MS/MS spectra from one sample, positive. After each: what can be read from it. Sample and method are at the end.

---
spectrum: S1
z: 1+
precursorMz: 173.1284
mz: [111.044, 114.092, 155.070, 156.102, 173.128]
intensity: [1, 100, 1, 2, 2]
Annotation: Likely formula C8H16N2O2 ([M+H]+, ion C8H17N2O2+). RT 145 s. Collision energy 35.
Fragment ions: m/z 114.092 C6H12NO+ loss of C2H5NO | m/z 173.128 precursor

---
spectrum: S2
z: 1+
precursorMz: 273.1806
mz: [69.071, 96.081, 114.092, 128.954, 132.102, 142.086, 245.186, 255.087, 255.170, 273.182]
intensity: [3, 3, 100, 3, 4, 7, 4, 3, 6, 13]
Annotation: Tentative composition C13H25N2O4+. RT 203 s. Collision energy 35.
Candidates for C13H24N2O4 [M+H]+, with the chance of each: 6-(6-formamidohexanoylamino)hexanoic acid, O=CNCCCCCC(=O)NCCCCCC(=O)O (in silico), p=0.10 | something else, p=0.90
Fragment ions: m/z 114.092 C6H12NO+ | m/z 132.102 C6H14NO2+ | m/z 142.086 C7H12NO2+ | m/z 273.182 precursor

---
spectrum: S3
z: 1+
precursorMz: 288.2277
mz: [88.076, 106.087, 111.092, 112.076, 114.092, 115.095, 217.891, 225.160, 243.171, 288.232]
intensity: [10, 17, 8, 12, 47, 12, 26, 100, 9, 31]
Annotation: Candidate ion formulas, none certain: C14H30N3O3+ 0.67. Top candidate: [M+H]+ of C14H29N3O3. If C14H30N3O3+: assigned ions: 243.171 C12H23N2O3+, 225.160 C12H21N2O2+, 114.092 C6H12NO+, 112.076 C6H10NO+, 111.092 C6H11N2+, 106.087 C4H12NO2+, 88.076 C4H10NO+. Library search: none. RT 163 s. Collision energy 35.

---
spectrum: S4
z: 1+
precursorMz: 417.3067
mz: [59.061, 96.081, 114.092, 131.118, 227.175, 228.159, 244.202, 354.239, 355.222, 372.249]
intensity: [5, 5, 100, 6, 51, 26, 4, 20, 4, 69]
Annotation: Tentative composition C20H41N4O5+. RT 146 s. Collision energy 35.
Fragment ions: m/z 59.061 C2H7N2+ | m/z 96.081 C6H10N+ | m/z 114.092 C6H12NO+ | m/z 131.118 C6H15N2O+ | m/z 227.175 C12H23N2O2+ | m/z 228.159 C12H22NO3+ | m/z 354.239 C18H32N3O4+ loss of C2H9NO

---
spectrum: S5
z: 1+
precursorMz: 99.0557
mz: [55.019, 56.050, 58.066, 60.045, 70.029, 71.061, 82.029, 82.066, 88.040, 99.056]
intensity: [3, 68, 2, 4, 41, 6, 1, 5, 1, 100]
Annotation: Losses from the precursor: HNCO to 56.050. Fragments with one fitting formula: 71.061 C3H7N2+, 70.029 C3H4NO+. No formula scored well. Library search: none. RT 173 s. Collision energy 35.

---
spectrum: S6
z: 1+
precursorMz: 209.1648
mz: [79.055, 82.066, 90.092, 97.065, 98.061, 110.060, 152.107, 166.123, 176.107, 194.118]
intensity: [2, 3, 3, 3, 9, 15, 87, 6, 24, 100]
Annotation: Composition C12H21N2O+; not identified further. Another ion of the same compound would help confirm this. Much of the strong signal is not assigned to this ion. The spectrum may be mixed. RT 158 s. Collision energy 35.

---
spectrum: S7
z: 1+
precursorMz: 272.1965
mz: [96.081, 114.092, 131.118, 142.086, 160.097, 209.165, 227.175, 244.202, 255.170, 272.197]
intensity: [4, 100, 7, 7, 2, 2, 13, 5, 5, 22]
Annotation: Likely formula C13H25N3O3 ([M+H]+, ion C13H26N3O3+). The spectrum may be mixed. RT 140 s. Collision energy 35.
Candidates for C13H25N3O3 [M+H]+, with the chance of each: NC(=O)CCCCCNC(=O)CCCCCNC=O (in silico), p=0.12 | something else, p=0.88
Fragment ions: m/z 96.081 C6H10N+ | m/z 114.092 C6H12NO+ | m/z 131.118 C6H15N2O+ | m/z 142.086 C7H12NO2+ | m/z 227.175 C12H23N2O2+ loss of CH3NO | m/z 244.202 C12H26N3O2+ loss of CO | m/z 255.170 C13H23N2O3+ loss of NH3 | m/z 272.197 precursor

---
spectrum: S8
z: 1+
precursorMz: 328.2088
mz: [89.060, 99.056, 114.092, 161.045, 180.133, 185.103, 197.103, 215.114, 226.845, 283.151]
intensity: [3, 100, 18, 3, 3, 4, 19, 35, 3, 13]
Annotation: Losses from the precursor: C2H7N to 283.151. Fragments with one fitting formula: 114.092 C6H12NO+, 99.056 C4H7N2O+. No formula scored well. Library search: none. RT 153 s. Collision energy 35.

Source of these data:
Acquired on: Q Exactive
Sample: latitude and longitude as deposited: 48.15 N, 123.01 W; method: HILIC positive mode DDA; time: 0 hours; material: marine particulate matter on filter; setting: Puget Sound seawater, 8 m depth, summer; treatment: unamended control (no labelled homarine)
Project: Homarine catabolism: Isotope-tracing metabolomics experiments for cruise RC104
